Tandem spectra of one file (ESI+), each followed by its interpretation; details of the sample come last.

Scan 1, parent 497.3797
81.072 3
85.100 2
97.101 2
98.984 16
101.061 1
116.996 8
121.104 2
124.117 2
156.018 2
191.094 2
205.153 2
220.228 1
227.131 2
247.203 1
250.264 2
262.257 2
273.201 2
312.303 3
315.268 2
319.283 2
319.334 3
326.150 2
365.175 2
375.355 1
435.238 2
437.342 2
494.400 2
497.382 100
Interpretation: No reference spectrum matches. No formula scored well. By mass alone: 97.101 C7H13+. Eluted at 443 s.

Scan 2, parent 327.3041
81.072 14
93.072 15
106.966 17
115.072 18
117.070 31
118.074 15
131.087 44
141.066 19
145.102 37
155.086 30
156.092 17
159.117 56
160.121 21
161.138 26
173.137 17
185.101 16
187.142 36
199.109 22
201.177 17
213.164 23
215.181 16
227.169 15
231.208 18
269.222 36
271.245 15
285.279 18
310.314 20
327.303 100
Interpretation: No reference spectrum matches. No formula scored well. By mass alone: 159.117 C12H15+, 117.070 C9H9+. Eluted at 448 s.

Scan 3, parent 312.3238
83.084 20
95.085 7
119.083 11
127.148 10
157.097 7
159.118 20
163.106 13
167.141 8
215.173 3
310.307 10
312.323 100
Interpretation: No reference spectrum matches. No formula scored well. By mass alone: 127.148 C9H19+, 95.085 C7H11+. Eluted at 446 s.

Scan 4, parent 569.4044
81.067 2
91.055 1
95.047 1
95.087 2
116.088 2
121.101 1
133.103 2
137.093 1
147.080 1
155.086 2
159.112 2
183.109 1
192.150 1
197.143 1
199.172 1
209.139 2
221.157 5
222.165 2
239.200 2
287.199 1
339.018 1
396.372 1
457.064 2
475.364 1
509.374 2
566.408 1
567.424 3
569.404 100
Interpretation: Ion formula probably C30H58NaO8+. This ion alone may not settle the call. Eluted at 430 s.

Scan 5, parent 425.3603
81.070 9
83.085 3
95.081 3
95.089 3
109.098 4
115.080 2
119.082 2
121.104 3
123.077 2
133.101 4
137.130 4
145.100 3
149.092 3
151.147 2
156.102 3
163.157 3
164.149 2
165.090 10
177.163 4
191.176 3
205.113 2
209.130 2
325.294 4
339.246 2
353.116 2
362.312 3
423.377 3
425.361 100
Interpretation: The ion is C24H50NaO4+. This ion alone may not settle the call. Eluted at 442 s.

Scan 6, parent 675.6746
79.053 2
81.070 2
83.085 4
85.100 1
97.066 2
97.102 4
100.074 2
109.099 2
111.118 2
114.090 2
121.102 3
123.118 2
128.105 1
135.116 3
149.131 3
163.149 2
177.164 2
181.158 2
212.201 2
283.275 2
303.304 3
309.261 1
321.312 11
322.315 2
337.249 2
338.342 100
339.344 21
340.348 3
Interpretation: Tentatively the lipid FA 22:1 amide (C22H43NO, [2M+H]+). This ion alone may not settle the call. Eluted at 445 s.
Peak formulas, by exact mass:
- m/z 97.102 C7H13+
- m/z 338.342 C22H44NO+

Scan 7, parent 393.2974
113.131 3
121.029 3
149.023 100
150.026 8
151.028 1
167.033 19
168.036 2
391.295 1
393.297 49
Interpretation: The ion is C22H42NaO4+. A better scan would help confirm this. Eluted at 438 s.

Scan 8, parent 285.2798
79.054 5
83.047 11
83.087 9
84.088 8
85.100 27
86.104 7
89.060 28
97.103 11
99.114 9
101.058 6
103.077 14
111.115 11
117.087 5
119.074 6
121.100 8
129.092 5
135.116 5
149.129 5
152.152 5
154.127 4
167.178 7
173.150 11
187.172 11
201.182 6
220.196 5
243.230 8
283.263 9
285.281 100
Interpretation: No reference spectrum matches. No formula scored well. By mass alone: 79.054 C6H7+. Eluted at 437 s.

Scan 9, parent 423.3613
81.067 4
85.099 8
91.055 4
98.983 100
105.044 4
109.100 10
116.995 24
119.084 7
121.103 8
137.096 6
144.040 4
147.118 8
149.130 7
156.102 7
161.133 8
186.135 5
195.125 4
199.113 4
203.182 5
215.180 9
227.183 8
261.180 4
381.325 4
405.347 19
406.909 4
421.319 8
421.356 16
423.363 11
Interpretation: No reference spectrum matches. No formula scored well. By mass alone: 156.102 C8H14NO2+, 137.096 C9H13O+, 109.100 C8H13+. Eluted at 450 s.

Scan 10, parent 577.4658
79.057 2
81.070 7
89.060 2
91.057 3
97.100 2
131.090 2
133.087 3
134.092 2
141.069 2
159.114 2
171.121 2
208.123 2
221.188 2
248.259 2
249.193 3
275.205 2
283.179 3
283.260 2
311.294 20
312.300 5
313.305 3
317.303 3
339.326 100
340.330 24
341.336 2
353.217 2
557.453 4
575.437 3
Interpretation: C32H65O8+; most likely C32H64O8 as [M+H]+. No structure assigned. Eluted at 437 s.
Possible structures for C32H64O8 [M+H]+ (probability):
- 21% CCCCCCCCCCCCCCCCCCCC(=O)OCCOCCOCCOCCOCCOCCO (in silico)
- 79% not listed
Peak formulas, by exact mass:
- m/z 81.070 C6H9+
- m/z 311.294 C20H39O2+
- m/z 339.326 C22H43O2+

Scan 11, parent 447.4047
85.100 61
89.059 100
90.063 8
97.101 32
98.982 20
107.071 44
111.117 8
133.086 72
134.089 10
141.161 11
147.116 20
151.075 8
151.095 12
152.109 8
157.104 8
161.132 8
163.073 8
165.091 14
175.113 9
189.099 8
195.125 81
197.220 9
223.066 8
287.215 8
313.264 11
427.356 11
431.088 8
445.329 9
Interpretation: C26H55O5+; most likely C26H54O5 as [M+H]+. No structure assigned. Eluted at 432 s.
Possible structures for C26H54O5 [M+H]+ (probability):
- 49% 2-[2-[2-(2-octadecoxyethoxy)ethoxy]ethoxy]ethanol, CCCCCCCCCCCCCCCCCCOCCOCCOCCOCCO
- 51% not listed
Peak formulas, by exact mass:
- m/z 85.100 C6H13+
- m/z 97.101 C7H13+
- m/z 107.071 C4H11O3+
- m/z 111.117 C8H15+
- m/z 147.116 C11H15+
- m/z 161.132 C12H17+

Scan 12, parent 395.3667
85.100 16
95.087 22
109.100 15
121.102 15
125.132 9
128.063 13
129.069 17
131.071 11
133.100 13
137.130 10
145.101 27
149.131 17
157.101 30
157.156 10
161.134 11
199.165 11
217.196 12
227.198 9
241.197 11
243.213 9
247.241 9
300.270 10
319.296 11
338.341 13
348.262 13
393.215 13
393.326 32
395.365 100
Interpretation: Ion formula probably C29H47+. A better scan would help confirm this. Eluted at 447 s.

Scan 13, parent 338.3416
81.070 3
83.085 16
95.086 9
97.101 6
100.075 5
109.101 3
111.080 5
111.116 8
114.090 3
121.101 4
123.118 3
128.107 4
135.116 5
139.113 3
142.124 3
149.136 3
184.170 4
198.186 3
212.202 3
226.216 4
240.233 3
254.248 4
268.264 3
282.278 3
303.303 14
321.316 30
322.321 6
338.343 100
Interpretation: Tentatively the lipid FA 22:1 amide (C22H43NO, [M+H]+). Eluted at 443 s.
Peak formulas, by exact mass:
- m/z 81.070 C6H9+
- m/z 83.085 C6H11+
- m/z 95.086 C7H11+
- m/z 97.101 C7H13+
- m/z 100.075 C5H10NO+
- m/z 109.101 C8H13+
- m/z 111.080 C7H11O+
- m/z 111.116 C8H15+
- m/z 114.090 C6H12NO+
- m/z 121.101 C9H13+
- m/z 128.107 C7H14NO+
- m/z 135.116 C10H15+
- m/z 226.216 C14H28NO+ (loss of C8H16)
- m/z 240.233 C15H30NO+ (loss of C7H14)
- m/z 254.248 C16H32NO+ (loss of C6H12)
- m/z 268.264 C17H34NO+ (loss of C5H10)
- m/z 282.278 C18H36NO+ (loss of C4H8)
- m/z 303.303 C22H39+ (loss of H2O + NH3)
- m/z 321.316 C22H41O+ (loss of NH3)
- m/z 338.343 C22H44NO+ precursor

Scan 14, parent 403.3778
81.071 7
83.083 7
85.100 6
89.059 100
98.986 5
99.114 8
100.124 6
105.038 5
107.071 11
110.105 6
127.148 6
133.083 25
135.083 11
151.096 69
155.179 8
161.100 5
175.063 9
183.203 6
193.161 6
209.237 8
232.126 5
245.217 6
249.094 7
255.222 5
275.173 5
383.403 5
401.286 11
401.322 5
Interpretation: C24H51O4+; most likely C24H50O4 as [M+H]+. No structure assigned. A better scan would help confirm this. Eluted at 440 s.
Possible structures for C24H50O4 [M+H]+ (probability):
- 32% 2-[2-(2-octadecoxyethoxy)ethoxy]ethanol, CCCCCCCCCCCCCCCCCCOCCOCCOCCO
- 68% not listed
Peak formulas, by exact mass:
- m/z 81.071 C6H9+
- m/z 85.100 C6H13+
- m/z 107.071 C4H11O3+
- m/z 127.148 C9H19+
- m/z 151.096 C6H15O4+
- m/z 155.179 C11H23+

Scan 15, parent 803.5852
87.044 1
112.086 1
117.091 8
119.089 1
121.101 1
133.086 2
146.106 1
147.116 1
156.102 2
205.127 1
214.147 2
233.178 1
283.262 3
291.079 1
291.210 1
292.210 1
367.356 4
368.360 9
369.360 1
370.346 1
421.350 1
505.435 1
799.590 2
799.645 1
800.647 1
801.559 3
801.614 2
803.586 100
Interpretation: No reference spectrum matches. No formula scored well. By mass alone: 133.086 C6H13O3+, 121.101 C9H13+, 112.086 C5H10N3+, 87.044 C4H7O2+. Eluted at 452 s.

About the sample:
Organism or sample type: Homo sapiens
Acquired on: maXis
Study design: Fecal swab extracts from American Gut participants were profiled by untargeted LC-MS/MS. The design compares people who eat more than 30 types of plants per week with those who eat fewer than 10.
Sample metadata: extract: 90% ethanol-water; material: feces (swab extract)
Study: AMG Veg 500 09222016
Keywords: fecal, American Gut, plant eaters
